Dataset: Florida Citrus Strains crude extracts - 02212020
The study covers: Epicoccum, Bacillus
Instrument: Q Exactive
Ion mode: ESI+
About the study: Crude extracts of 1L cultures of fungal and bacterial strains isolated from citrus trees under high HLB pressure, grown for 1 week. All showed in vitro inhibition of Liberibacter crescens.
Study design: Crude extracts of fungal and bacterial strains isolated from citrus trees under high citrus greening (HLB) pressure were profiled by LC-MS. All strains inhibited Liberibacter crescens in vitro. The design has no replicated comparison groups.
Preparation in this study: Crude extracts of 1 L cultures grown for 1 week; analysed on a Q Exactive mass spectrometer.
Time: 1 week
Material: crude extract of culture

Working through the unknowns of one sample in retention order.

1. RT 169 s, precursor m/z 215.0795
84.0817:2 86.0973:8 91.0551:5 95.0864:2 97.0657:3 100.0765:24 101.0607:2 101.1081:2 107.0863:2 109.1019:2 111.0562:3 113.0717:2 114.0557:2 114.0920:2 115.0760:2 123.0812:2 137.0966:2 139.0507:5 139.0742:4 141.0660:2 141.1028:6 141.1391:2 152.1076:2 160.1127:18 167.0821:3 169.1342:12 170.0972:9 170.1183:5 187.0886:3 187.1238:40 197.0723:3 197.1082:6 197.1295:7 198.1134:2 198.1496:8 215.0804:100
Best ion formula, uncertain: C10H12N2NaO2+. Another ion of the same compound would help confirm this.

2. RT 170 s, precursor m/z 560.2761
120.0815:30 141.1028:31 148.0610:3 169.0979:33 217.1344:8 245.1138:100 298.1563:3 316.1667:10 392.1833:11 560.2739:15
Likely CC(N)C(=O)N1CCCC1C(=O)NC(Cc1ccccc1)C(=O)N1CCCC1C(=O)NC(CCC(=O)O)C(=O)O or a close isomer (C27H37N5O8, [M+H]+). Class: Polypeptides.
Peak formulas, by exact mass: 560.2739 precursor; 392.1833 C19H26N3O6+; 316.1667 C17H22N3O3+; 245.1138 C10H17N2O5+; 217.1344 C13H17N2O+; 169.0979 C8H13N2O2+; 141.1028 C7H13N2O+; 120.0815 C8H10N+
Structure candidates for C27H37N5O8 [M+H]+, most likely first: CC(N)C(=O)N1CCCC1C(=O)NC(Cc1ccccc1)C(=O)N1CCCC1C(=O)NC(CCC(=O)O)C(=O)O, p=0.77; not listed, p=0.23

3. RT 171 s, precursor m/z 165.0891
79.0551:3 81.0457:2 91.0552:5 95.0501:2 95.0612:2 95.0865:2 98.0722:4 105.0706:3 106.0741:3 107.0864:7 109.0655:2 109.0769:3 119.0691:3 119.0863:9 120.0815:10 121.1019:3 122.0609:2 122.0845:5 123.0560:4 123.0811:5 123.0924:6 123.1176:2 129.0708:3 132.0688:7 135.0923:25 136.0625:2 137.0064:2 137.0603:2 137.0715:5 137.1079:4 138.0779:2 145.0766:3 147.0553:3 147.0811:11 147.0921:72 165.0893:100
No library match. No confident formula. By mass alone: 137.0715 C7H9N2O+, 135.0923 C8H11N2+, 123.0924 C7H11N2+, 123.0811 C8H11O+, 123.0560 C6H7N2O+, 120.0815 C8H10N+, 91.0552 C7H7+.
